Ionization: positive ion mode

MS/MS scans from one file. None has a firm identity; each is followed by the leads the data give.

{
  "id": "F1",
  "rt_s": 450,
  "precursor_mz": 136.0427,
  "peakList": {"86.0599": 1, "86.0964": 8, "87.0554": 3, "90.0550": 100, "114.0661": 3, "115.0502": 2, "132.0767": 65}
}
Likely formula C4H9NO2S ([M+H]+, ion C4H10NO2S+). (p = 0.78).
Annotated peaks: 90.0550 = C3H8NO2+

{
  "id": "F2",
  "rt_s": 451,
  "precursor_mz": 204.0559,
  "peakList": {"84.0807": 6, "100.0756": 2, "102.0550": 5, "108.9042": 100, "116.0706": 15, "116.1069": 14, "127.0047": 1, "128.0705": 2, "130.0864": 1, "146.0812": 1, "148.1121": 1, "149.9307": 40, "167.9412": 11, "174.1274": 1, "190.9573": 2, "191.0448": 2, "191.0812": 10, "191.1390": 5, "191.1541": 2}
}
Unassigned.

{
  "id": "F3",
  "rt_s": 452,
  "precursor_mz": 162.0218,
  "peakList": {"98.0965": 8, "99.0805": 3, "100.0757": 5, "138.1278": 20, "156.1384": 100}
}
No annotation.

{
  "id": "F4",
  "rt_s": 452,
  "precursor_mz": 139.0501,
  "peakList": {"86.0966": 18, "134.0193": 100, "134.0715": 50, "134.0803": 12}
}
Likely formula C6H6N2O2 ([M+H]+, ion C6H7N2O2+). Some main peaks are unassigned, so the spectrum may be mixed.

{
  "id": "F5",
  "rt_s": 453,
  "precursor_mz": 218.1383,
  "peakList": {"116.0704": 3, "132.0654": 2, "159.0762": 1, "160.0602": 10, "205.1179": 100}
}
Ion formula probably C10H20NO4+. Some main peaks are unassigned, so the spectrum may be mixed.

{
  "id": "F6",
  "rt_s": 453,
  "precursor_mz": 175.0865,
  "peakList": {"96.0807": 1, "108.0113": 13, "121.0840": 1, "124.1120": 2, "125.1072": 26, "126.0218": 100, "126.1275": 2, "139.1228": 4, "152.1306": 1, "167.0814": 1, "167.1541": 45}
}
Fragments with one fitting formula: 125.1072 C7H13N2+.

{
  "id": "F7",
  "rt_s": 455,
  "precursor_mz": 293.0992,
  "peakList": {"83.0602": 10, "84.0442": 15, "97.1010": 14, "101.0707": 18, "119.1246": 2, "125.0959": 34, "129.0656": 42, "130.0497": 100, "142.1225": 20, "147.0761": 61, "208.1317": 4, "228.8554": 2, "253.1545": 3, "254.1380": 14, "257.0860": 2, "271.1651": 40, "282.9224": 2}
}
Fragments with one fitting formula: 147.0761 C5H11N2O3+, 130.0497 C5H8NO3+, 129.0656 C5H9N2O2+, 101.0707 C4H9N2O+, 97.1010 C7H13+, 84.0442 C4H6NO+, 83.0602 C4H7N2+. Formula candidates: C11H13N6O4+ (score 0.37, explains 65%).

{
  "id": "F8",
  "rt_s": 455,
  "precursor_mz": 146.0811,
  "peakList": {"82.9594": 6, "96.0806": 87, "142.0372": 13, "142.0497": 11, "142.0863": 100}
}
Ion formula probably C6H12NO3+. Some main peaks are unassigned, so the spectrum may be mixed.

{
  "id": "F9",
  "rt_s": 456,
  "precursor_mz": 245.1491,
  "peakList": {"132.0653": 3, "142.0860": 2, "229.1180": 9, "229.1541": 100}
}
Likely formula C11H20N2O4 ([M+H]+, ion C11H21N2O4+).

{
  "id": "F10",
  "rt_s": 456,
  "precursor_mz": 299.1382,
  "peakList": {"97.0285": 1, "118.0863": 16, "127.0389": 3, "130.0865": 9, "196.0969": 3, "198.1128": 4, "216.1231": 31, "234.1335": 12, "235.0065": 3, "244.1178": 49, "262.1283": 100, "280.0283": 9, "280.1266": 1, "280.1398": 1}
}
Fragments with one fitting formula: 130.0865 C6H12NO2+, 118.0863 C5H12NO2+.

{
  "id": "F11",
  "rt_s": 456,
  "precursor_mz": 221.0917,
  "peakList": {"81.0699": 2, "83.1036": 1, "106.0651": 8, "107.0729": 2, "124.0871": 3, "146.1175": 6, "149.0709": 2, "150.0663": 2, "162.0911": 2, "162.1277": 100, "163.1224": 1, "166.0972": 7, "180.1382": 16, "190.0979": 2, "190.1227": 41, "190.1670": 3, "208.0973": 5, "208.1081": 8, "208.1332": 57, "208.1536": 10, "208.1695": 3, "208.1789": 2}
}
Fragments with one fitting formula: 106.0651 C7H8N+.

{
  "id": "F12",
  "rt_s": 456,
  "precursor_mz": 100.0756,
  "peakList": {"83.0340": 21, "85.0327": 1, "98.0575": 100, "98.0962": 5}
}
Ion formula C5H10NO+; adduct and structure open. Some main peaks are unassigned, so the spectrum may be mixed.

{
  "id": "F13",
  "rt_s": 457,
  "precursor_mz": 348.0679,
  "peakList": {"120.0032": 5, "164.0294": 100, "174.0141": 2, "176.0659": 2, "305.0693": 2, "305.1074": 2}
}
No annotation.

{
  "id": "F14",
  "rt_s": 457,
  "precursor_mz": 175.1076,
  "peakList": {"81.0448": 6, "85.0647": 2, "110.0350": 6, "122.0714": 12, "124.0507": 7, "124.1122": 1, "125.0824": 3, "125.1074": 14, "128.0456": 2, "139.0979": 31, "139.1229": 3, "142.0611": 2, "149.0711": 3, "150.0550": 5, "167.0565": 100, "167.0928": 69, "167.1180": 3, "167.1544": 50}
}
Ion formula probably C7H15N2O3+. Some main peaks are unassigned, so the spectrum may be mixed.

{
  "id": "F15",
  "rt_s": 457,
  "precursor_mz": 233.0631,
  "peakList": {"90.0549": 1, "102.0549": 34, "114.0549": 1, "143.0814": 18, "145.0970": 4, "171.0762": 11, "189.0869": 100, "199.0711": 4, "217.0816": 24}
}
Fragments with one fitting formula: 102.0549 C4H8NO2+.

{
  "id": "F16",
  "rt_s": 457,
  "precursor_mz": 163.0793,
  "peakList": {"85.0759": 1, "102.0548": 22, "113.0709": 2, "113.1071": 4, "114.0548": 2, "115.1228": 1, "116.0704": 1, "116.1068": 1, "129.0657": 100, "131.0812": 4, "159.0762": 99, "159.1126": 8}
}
No annotation.

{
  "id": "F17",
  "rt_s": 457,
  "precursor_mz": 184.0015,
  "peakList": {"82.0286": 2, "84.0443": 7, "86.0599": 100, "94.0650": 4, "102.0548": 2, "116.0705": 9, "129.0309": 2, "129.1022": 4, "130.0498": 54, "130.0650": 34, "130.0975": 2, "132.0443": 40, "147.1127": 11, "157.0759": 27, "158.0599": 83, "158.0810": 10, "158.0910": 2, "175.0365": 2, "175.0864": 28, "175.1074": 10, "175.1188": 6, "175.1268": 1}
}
Not annotated.

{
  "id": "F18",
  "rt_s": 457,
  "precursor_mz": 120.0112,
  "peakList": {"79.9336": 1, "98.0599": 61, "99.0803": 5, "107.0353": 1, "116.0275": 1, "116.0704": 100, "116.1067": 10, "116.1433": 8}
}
Ion formula probably C3H6NO2S+. Some main peaks are unassigned, so the spectrum may be mixed.

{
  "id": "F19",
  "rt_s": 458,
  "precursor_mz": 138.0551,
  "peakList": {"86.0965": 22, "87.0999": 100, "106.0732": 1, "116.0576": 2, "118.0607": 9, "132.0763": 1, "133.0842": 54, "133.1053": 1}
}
Ion formula probably C7H8NO2+. Some main peaks are unassigned, so the spectrum may be mixed.

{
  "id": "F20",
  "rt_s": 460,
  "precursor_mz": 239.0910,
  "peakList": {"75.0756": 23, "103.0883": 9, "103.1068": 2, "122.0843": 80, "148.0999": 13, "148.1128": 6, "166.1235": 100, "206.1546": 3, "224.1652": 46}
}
No annotation.

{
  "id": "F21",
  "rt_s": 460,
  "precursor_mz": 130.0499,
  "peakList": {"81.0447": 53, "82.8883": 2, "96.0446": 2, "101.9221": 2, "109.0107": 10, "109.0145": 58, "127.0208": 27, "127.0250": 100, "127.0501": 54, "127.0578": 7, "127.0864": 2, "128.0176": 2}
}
Fragments with one fitting formula: 81.0447 C4H5N2+.

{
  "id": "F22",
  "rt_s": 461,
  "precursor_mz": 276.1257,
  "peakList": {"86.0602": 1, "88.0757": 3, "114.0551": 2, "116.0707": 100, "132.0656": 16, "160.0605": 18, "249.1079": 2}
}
Formula candidates: C12H22NO4S+ (score 0.79, explains 94%). Top candidate: [M+H]+ of C12H21NO4S. Assuming C12H22NO4S+: fragment formulas: 160.0605 C6H10NO4+, 132.0656 C5H10NO3+, 116.0707 C5H10NO2+.
